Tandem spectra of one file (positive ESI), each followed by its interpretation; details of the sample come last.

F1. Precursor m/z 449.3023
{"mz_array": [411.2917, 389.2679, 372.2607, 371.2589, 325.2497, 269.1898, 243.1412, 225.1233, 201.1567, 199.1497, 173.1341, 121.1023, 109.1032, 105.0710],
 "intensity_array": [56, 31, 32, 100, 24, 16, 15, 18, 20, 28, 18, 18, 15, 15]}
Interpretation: Small ions: 121.1023 C9H13+, 105.0710 C8H9+. Formula: undetermined. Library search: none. Retention time: 3.8 min.

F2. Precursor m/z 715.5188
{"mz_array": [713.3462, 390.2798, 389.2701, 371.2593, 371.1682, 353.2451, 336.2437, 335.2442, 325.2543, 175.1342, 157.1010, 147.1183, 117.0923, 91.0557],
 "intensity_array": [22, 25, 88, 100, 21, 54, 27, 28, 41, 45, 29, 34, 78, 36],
 "assignment": ["", "", "C24H37O4+", "C24H35O3+", "C18H27O8+", "C24H33O2+", "", "C17H35O6+", "C23H33O+", "", "C12H13+", "", "", ""]}
Interpretation: Tentative composition C36H75O13+. A better scan would help confirm this. Retention time: 3.8 min.
Candidates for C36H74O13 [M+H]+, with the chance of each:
PPG (12), CC(O)COC(C)COC(C)COC(C)COC(C)COC(C)COC(C)COC(C)COC(C)COC(C)COC(C)COC(C)CO 37%
OCCCOCCCOCCCOCCCOCCCOCCCOCCCOCCCOCCCOCCCOCCCOCCCO 4%
other 59%

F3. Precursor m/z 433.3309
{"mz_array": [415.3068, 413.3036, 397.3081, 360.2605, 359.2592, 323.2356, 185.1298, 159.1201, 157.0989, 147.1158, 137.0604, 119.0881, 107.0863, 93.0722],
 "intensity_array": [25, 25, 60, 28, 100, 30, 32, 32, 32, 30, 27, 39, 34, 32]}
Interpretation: Ion formula C27H45O4+; adduct and structure open. Much of the strong signal is not assigned to this ion. Retention time: 3.8 min.

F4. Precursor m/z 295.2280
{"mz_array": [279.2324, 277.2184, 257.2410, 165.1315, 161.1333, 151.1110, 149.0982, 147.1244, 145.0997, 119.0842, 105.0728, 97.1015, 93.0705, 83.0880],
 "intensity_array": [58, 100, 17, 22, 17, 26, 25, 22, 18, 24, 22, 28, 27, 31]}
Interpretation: Ion formula C18H31O3+; adduct and structure open. Retention time: 3.8 min.

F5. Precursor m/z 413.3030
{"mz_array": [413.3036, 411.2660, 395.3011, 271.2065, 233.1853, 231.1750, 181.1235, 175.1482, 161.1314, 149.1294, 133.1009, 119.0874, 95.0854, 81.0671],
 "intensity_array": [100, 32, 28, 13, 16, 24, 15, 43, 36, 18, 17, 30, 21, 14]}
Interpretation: Tentative composition C27H41O3+. A better scan would help confirm this. Retention time: 3.9 min.

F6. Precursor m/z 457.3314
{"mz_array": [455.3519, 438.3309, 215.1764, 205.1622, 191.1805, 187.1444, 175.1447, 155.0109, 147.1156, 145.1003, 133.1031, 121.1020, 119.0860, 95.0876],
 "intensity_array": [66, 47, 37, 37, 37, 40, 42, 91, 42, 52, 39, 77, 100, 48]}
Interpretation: Small ions: 121.1020 C9H13+, 119.0860 C9H11+. Formula: undetermined. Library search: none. Retention time: 4.0 min.

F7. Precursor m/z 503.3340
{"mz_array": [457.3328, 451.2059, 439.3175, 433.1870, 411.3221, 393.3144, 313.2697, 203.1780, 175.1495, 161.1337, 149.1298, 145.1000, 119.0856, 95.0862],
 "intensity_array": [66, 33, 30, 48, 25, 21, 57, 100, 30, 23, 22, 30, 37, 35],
 "assignment": ["C29H45O4+", "", "C29H43O3+", "", "C28H43O2+", "C28H41O+", "", "C15H23+", "", "", "", "C11H13+", "C9H11+", "C7H11+"]}
Interpretation: Tentative composition C30H47O6+. Retention time: 4.0 min.
Candidates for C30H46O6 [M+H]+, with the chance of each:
Medicagenic acid, CC1(C)CCC2(C(=O)O)CCC3(C)C(=CCC4C5(C)CC(O)C(O)C(C)(C(=O)O)C5CCC43C)C2C1 22%
ilexgeninA, CC1CCC2(C(=O)O)CCC3(C)C(=CCC4C5(C)CCC(O)C(C)(C(=O)O)C5CCC43C)C2C1(C)O 5%
other 73%

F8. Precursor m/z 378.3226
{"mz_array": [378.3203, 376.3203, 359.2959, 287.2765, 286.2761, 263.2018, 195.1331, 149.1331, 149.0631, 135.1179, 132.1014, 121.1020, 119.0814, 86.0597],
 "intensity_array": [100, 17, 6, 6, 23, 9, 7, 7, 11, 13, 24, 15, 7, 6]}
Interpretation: Small ions: 149.1331 C11H17+, 135.1179 C10H15+, 121.1020 C9H13+, 86.0597 C4H8NO+. Formula: undetermined. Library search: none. Retention time: 4.1 min.

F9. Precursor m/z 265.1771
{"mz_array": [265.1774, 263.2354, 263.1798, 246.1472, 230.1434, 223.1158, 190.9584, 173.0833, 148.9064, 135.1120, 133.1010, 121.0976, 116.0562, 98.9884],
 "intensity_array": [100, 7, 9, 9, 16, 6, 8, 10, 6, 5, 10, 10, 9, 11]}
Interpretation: Ion formula C14H26NaO3+; adduct and structure open. This ion alone may not settle the call. Retention time: 4.2 min.

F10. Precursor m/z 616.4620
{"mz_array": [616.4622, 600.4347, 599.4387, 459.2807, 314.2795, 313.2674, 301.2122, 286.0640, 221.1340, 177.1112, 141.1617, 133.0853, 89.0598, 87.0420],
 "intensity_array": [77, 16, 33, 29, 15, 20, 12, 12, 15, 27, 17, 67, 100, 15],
 "assignment": ["C30H66NO11+ precursor", "C29H62NO11+", "C30H63O11+", "C20H43O11+", "", "", "", "", "C17H17+", "C8H17O4+", "", "C6H13O3+", "C4H9O2+", ""]}
Interpretation: Likely formula C30H62O11 ([M+NH4]+, ion C30H66NO11+). Retention time: 4.2 min.
Candidates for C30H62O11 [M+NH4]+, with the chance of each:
CCCCCCCCCCOCCOCCOCCOCCOCCOCCOCCOCCOCCOCCO 31%
CCCCCCCCCCCCOOCCOCCOCCOCCOCCOCCOCCOCCOCCO 5%
other 64%

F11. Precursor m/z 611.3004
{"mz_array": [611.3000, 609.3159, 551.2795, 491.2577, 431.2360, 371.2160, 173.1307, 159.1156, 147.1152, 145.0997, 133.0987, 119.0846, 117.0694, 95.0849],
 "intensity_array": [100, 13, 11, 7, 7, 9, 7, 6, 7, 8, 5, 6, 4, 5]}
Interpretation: Neutral losses: C2H4O2 to 551.2795, C6H12O6 to 431.2360. Small ions: 117.0694 C9H9+. Formula: undetermined. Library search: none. Retention time: 4.3 min.

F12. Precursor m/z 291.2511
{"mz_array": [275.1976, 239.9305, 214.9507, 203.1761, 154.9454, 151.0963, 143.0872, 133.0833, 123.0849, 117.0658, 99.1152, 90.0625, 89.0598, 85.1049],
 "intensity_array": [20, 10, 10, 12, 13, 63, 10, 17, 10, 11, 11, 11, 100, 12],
 "assignment": ["", "", "", "", "", "C6H15O4+", "", "", "", "", "", "", "", ""]}
Interpretation: Likely formula C16H34O4 ([M+H]+, ion C16H35O4+). Likely class: Organooxygen compounds. Retention time: 4.3 min.
Candidates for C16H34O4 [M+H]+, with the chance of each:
2-[2-(2-decoxyethoxy)ethoxy]ethanol, CCCCCCCCCCOCCOCCOCCO 38%
other 62%

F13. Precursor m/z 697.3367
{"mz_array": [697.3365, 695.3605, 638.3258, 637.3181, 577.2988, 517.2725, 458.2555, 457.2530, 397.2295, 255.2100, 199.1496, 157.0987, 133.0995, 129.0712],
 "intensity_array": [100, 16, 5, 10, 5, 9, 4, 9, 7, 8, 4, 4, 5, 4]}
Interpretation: Neutral losses: C2H4O2 to 637.3181, C6H12O6 to 517.2725. Formula: undetermined. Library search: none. Retention time: 4.4 min.

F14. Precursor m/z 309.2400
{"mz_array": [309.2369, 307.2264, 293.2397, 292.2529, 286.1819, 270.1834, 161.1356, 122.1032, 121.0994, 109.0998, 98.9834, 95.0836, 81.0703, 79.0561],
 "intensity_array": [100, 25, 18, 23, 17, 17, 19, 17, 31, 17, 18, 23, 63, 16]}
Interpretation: Small ions: 81.0703 C6H9+. Formula: undetermined. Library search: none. Retention time: 4.4 min.

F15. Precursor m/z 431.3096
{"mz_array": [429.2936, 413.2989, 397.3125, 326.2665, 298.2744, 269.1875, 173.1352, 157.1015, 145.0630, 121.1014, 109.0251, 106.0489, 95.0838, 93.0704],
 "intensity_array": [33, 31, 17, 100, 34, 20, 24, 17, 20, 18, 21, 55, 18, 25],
 "assignment": ["", "C22H41N2O5+", "", "C19H36NO3+", "C18H36NO2+", "C14H25N2O3+", "", "C12H13+", "", "C9H13+", "", "C3H8NO3+", "", "C7H9+"]}
Interpretation: Likely formula C22H42N2O6 ([M+H]+, ion C22H43N2O6+). A better scan would help confirm this. Retention time: 4.5 min.
Candidates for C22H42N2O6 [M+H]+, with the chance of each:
N-3-hydroxy-13-methyl-hexadecanoyl glycyl-serine, CC(C)CCCCCCCCCCCC(O)CC(=O)NCC(=O)NC(CO)C(=O)O 30%
CCCCCCCCCCCCCCC(O)CC(=O)NCC(=O)NC(CO)C(=O)O (in silico) 3%
other 67%

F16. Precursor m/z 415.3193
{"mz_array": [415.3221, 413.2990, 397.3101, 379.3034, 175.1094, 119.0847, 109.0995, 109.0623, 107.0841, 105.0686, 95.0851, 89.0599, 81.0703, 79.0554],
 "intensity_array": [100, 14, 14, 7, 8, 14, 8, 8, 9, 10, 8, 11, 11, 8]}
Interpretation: Ion formula C27H43O3+; adduct and structure open. Retention time: 4.6 min.

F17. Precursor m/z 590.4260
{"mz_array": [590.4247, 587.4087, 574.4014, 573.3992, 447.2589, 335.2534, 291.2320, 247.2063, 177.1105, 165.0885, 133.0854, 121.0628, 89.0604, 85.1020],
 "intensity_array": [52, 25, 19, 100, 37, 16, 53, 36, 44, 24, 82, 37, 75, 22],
 "assignment": ["C31H60NO9+ precursor", "", "", "C31H57O9+", "C22H39O9+", "", "C19H31O2+", "C17H27O+", "", "", "", "", "", "C6H13+"]}
Interpretation: [M+NH4]+ of C31H56O9; a weak lead is CCCCCCCCCc1ccc(OCCOCCOCCOCCOCCOCCOCCOCCO)cc1 or something close to it. Retention time: 4.8 min.
Candidates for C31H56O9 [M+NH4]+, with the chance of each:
CCCCCCC(C)(C)c1ccc(OCCOCCOCCOCCOCCOCCOCCOCCO)cc1 19%
CCCCCCCCCc1ccc(OCCOCCOCCOCCOCCOCCOCCOCCO)cc1 18%
other 63%

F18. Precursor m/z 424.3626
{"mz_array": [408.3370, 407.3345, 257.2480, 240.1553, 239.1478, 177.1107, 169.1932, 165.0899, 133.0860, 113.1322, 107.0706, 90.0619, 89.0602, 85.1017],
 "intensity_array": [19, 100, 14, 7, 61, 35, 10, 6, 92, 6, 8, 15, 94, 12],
 "assignment": ["", "C22H47O6+", "", "", "C10H23O6+", "", "", "C10H13O2+", "", "C8H17+", "C4H11O3+", "", "", "C6H13+"]}
Interpretation: Likely Laureth-5, CCCCCCCCCCCCOCCOCCOCCOCCOCCO or a close isomer (C22H46O6, [M+NH4]+). Likely class: Organooxygen compounds. Retention time: 5.1 min.
Candidates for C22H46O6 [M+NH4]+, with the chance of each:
Laureth-5, CCCCCCCCCCCCOCCOCCOCCOCCOCCO 79%
other 21%

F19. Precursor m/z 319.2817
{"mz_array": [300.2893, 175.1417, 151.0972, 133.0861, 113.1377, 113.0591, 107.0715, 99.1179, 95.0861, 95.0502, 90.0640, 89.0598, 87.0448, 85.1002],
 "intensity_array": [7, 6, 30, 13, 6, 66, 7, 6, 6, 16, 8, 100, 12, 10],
 "assignment": ["", "", "C6H15O4+", "", "", "C6H9O2+", "", "C7H15+", "C7H11+", "C6H7O+", "", "", "C4H7O2+", "C6H13+"]}
Interpretation: [M+H]+ of C18H38O4; a weak lead is Triethylene Glycol Monododecyl Ether, CCCCCCCCCCCCOCCOCCOCCO or something close to it. Likely class: Organooxygen compounds. Retention time: 5.2 min.
Candidates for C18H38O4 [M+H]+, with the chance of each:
Triethylene Glycol Monododecyl Ether, CCCCCCCCCCCCOCCOCCOCCO 25%
other 75%

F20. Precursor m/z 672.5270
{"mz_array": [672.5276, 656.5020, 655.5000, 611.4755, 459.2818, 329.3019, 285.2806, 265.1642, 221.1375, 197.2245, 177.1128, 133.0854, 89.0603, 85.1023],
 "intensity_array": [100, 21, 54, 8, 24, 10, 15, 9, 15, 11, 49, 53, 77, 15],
 "assignment": ["C34H74NO11+ precursor", "", "C34H71O11+", "C32H67O10+", "C20H43O11+", "", "C18H37O2+", "C12H25O6+", "C10H21O5+", "", "C8H17O4+", "C6H13O3+", "C4H9O2+", "C6H13+"]}
Interpretation: Likely formula C34H70O11 ([M+NH4]+, ion C34H74NO11+). Likely class: Organooxygen compounds. A better scan would help confirm this. Retention time: 5.6 min.
Candidates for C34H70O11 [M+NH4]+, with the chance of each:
CCCCCCCCCCCCCCOCCOCCOCCOCCOCCOCCOCCOCCOCCOCCO 35%
other 65%

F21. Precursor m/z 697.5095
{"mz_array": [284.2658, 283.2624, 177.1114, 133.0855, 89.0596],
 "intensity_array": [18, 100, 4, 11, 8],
 "assignment": ["", "C18H35O2+", "C8H17O4+", "C6H13O3+", "C4H9O2+"]}
Interpretation: [M+H]+ of C36H72O12; a weak lead is CCCCCCCCCCCCCCCC(=O)OCCOCCOCCOCCOCCOCCOCCOCCOCCOCCO or something close to it. Likely class: Fatty Acyls. Retention time: 6.0 min.
Candidates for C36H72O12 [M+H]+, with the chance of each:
CCCCCCCCCCCCCCCC(=O)OCCOCCOCCOCCOCCOCCOCCOCCOCCOCCO 64%
other 36%

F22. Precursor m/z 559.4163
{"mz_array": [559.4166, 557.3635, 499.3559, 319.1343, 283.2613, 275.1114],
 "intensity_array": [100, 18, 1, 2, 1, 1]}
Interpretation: Ion formula C29H60NaO8+; adduct and structure open. This ion alone may not settle the call. Retention time: 6.1 min.

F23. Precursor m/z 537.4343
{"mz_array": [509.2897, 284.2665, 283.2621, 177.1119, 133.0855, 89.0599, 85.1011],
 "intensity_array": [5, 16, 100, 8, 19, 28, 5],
 "assignment": ["", "", "C18H35O2+", "", "", "", "C6H13+"]}
Interpretation: Likely formula C29H60O8 ([M+H]+, ion C29H61O8+). A better scan would help confirm this. Retention time: 6.1 min.
Candidates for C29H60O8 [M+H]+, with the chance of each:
CCCCCCCCCCCCCCCOCCOCCOCCOCCOCCOCCOCCO 30%
CC(C)CCCC(C)CCCC(C)CCOCCOCCOCCOCCOCCOCCOCCO 3%
other 67%

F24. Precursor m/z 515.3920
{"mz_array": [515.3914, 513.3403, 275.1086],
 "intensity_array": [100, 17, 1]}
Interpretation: Ion formula C27H56NaO7+; adduct and structure open. This ion alone may not settle the call. Retention time: 6.2 min.

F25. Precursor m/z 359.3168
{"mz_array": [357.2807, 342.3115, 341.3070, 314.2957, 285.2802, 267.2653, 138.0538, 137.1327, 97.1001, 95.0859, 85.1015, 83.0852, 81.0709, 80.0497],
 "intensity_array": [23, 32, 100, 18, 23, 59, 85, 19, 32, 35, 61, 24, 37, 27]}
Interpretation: Tentatively the lipid MG 18:0 (C21H42O4, [M+H]+). Retention time: 6.7 min.

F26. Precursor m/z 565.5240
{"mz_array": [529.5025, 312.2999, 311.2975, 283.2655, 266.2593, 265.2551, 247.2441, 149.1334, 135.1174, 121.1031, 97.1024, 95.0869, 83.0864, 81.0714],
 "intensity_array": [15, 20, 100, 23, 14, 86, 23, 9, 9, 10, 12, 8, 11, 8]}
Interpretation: Neutral losses: 2 H2O to 529.5025. Small ions: 149.1334 C11H17+, 135.1174 C10H15+, 97.1024 C7H13+, 83.0864 C6H11+. Formula: undetermined. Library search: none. Retention time: 6.7 min.

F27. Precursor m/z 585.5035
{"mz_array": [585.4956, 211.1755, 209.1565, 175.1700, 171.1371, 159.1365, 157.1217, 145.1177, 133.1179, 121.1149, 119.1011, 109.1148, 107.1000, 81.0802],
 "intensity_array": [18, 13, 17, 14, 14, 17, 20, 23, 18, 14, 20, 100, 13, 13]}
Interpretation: Formula: undetermined. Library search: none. Retention time: 6.9 min.

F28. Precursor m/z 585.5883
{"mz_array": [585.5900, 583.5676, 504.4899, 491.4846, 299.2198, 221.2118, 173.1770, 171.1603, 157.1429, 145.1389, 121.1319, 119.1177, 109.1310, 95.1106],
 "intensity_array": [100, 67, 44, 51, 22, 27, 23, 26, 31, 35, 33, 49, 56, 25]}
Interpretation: Small ions: 173.1770 C8H21N4+, 119.1177 C5H15N2O+. Formula: undetermined. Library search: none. Retention time: 7.2 min.

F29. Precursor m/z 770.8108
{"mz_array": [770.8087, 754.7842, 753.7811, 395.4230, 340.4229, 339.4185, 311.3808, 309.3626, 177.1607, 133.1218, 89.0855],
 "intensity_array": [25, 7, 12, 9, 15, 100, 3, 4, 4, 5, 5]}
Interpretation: Neutral losses: NH3 to 753.7811. Small ions: 133.1218 C7H17O2+. Formula: undetermined. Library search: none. Retention time: 7.2 min.

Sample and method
Sample origin: Homo sapiens
MS platform: maXis
Study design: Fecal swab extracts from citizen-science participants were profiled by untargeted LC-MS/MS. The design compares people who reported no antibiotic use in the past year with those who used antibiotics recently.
Material: feces (swab extract)
Extract: 90% ethanol
Method: RP C18 LC-MS/MS positive, maXis qTOF
Project: AMG 500 antibiotics 09222016
